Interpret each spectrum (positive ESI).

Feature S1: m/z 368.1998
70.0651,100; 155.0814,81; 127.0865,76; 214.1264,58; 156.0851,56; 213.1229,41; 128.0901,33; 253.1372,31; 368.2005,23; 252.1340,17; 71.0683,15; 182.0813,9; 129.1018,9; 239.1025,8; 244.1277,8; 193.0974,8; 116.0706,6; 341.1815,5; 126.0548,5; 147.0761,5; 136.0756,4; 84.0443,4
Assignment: Formula candidates: C18H30N3O3S+ 0.78. The first would be C18H29N3O3S as [M+H]+. Assuming C18H30N3O3S+: main product ions: 253.1372 C13H21N2OS+, 252.1340 C12H18N3O3+, 214.1264 C11H20NOS+, 213.1229 C10H17N2O3+, 193.0974 C10H13N2O2+, 182.0813 C9H12NO3+, 155.0814 C7H11N2O2+, 147.0761 C5H11N2O3+, 136.0756 C8H10NO+, 129.1018 C6H13N2O+, 127.0865 C6H11N2O+, 126.0548 C6H8NO2+, 116.0706 C5H10NO2+, 84.0443 C4H6NO+, 70.0651 C4H8N+. tR 7.5 min.

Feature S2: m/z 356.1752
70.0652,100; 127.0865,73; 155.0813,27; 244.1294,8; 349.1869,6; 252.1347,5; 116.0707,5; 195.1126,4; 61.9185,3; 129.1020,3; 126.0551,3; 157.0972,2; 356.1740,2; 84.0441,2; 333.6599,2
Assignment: Low-mass fragments fit 155.0813 C7H11N2O2+, 127.0865 C6H11N2O+, 70.0652 C4H8N+. tR 7.5 min.

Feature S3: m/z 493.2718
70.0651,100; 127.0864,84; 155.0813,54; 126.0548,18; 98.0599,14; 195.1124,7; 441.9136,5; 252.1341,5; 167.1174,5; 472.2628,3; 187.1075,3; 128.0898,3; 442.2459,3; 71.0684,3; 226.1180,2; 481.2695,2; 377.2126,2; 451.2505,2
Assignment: Formula candidates: C26H41N2O5S+ 0.52. Assuming C26H41N2O5S+: assigned ions: 195.1124 C10H15N2O2+, 167.1174 C9H15N2O+, 155.0813 C7H11N2O2+, 127.0864 C6H11N2O+, 126.0548 C6H8NO2+, 98.0599 C5H8NO+, 70.0651 C4H8N+. tR 7.5 min.

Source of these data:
Organism: Homo sapiens
Preparation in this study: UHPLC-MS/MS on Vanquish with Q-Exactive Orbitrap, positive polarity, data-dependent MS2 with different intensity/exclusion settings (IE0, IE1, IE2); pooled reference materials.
Run details: method: LC-MS/MS positive, data-dependent MS2 setting IE2; material: saliva
Title: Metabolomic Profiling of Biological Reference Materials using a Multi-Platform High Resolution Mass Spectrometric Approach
